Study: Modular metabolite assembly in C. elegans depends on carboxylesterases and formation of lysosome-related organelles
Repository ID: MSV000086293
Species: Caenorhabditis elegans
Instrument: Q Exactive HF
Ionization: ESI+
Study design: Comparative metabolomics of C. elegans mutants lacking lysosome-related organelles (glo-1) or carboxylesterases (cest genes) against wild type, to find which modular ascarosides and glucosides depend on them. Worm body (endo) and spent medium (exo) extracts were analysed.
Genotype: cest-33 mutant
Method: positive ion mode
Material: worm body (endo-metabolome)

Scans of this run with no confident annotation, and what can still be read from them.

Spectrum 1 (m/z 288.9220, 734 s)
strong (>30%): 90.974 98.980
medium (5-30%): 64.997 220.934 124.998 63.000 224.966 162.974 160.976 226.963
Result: Likely inorganic or metal-containing ion. Estimated probability 0.65.

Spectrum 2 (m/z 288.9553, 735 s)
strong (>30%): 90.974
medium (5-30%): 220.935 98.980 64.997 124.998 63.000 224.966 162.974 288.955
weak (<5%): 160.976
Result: Likely inorganic or metal-containing ion. Estimated probability 0.65.

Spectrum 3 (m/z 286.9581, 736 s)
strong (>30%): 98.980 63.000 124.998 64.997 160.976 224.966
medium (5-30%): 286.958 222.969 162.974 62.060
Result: Tentative composition C6H13Cl3O4P+. What was isolated is the M+2 isotope of that ion.

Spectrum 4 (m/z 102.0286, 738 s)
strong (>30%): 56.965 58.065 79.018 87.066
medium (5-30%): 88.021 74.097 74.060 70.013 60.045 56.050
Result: Unknown.

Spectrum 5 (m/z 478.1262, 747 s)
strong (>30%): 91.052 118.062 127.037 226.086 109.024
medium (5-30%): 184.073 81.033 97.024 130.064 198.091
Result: C22H25NO9P+; most likely C22H24NO9P as [M+H]+. No structure assigned.

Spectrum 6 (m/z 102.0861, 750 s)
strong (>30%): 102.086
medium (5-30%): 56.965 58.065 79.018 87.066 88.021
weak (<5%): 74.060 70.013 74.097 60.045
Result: No annotation.

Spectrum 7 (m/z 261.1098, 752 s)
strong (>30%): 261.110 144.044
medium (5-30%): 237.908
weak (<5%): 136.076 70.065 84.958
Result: Tentative composition C13H18NaO4+. The call may need more than this one scan.

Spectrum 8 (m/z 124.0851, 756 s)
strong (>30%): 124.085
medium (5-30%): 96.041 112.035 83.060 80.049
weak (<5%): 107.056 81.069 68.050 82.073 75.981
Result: By mass alone: 83.060 C4H7N2+, 81.069 C6H9+, 80.049 C5H6N+, 68.050 C4H6N+.

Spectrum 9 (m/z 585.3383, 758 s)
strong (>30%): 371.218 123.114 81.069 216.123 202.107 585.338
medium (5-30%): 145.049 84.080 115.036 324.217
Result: Fragments: 216.123 C10H18NO4+, 81.069 C6H9+. Tentative composition C29H49N2O10+.

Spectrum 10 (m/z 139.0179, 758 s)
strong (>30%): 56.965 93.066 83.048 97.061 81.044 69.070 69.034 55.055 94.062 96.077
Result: Not annotated.

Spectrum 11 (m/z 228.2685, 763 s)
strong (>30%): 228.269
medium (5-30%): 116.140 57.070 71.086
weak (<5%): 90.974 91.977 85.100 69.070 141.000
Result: Tentative composition C15H34N+. The call may need more than this one scan.

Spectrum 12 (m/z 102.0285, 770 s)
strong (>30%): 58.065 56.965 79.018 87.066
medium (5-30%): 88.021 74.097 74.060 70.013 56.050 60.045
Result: Unassigned.

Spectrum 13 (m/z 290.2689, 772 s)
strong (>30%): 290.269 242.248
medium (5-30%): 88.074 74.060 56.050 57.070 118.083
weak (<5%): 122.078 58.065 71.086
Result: C16H36NO3+; most likely C16H35NO3 as [M+H]+. No structure assigned.

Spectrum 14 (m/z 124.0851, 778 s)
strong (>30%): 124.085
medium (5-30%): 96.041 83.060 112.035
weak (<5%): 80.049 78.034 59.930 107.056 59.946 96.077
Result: By mass alone: 83.060 C4H7N2+, 80.049 C5H6N+, 78.034 C5H4N+.

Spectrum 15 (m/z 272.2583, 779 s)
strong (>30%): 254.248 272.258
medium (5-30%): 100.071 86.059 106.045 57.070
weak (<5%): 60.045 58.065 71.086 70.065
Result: Losses from the precursor: H2O to 254.248. C16H34NO2+; most likely C16H33NO2 as [M+H]+. No structure assigned.

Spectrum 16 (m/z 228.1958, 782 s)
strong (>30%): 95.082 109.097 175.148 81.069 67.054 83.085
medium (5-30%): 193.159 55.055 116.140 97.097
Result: Losses from the precursor: H2O + NH3 to 193.159. Composition C13H26NO2+; not identified further. Estimated probability 1.00.

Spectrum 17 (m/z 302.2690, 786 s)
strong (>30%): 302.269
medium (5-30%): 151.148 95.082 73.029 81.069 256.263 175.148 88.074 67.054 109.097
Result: Losses from the precursor: CH2O2 to 256.263. Composition C17H36NO3+; not identified further. A better scan would help confirm this.

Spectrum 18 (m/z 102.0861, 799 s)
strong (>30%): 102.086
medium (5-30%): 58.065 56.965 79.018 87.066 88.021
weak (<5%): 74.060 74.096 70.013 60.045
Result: Unassigned.

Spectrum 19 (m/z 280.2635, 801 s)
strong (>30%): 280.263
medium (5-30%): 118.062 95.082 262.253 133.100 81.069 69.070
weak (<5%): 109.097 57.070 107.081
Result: By mass alone: 81.069 C6H9+.

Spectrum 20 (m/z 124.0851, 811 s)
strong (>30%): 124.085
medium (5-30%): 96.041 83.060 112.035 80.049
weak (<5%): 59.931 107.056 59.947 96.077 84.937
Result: By mass alone: 83.060 C4H7N2+, 80.049 C5H6N+.

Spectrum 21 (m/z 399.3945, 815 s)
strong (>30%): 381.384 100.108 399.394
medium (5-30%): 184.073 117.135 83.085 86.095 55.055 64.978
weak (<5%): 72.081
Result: Composition C24H51N2O2+; not identified further. A better scan would help confirm this.

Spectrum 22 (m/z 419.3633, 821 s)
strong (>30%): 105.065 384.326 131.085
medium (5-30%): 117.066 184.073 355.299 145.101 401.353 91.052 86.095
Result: Fragments: 145.101 C11H13+, 131.085 C10H11+, 105.065 C3H9N2O2+. C26H47N2O2+; most likely C26H46N2O2 as [M+H]+. No structure assigned.

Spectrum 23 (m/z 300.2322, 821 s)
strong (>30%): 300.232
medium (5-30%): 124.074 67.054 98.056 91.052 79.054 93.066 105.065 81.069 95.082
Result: By mass alone: 81.069 C6H9+, 79.054 C6H7+.

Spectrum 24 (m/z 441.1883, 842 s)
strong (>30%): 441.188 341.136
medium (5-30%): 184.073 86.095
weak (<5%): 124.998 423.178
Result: No confident match or formula.

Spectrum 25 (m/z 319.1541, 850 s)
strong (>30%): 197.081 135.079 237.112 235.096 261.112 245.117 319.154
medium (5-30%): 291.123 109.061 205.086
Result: By mass alone: 135.079 C9H11O+.

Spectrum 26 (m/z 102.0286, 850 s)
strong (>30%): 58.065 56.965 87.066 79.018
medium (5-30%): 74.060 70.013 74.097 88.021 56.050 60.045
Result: Unknown.

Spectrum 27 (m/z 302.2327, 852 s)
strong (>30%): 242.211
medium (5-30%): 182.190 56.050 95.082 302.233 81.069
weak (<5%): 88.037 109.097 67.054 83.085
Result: Losses from the precursor: C2H4O2 to 242.211. C16H32NO4+; most likely C16H31NO4 as [M+H]+. No structure assigned.

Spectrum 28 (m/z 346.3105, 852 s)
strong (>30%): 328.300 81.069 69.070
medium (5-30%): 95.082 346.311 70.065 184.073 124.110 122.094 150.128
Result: C23H40NO+; most likely C23H39NO as [M+H]+. No structure assigned.

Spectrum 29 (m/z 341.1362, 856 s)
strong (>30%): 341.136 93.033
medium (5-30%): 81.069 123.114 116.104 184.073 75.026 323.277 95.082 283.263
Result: By mass alone: 93.033 C6H5O+, 81.069 C6H9+.

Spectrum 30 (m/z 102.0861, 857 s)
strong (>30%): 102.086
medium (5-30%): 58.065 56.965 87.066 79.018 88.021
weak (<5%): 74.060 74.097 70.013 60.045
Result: No annotation.

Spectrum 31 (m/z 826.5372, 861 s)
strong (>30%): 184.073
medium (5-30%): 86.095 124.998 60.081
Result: Tentative composition C46H78NNaO8P+. Class: Glycerophospholipids. Another ion of the same compound would help confirm this. Estimated probability 0.89.

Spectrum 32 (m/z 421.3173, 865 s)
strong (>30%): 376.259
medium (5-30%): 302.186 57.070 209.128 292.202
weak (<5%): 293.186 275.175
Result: Tentative composition C23H41N4O3+.

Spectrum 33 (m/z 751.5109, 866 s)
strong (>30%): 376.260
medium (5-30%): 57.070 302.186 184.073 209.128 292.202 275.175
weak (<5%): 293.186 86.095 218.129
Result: Tentative composition C42H67N6O6+. Class: Benzene and substituted derivatives. Estimated probability 0.81.

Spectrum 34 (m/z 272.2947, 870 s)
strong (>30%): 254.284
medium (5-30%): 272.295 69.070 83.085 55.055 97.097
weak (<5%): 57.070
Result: Peaks explained: 83.085 C6H11+, 69.070 C5H9+, 55.055 C4H7+. Composition C17H38NO+; not identified further.
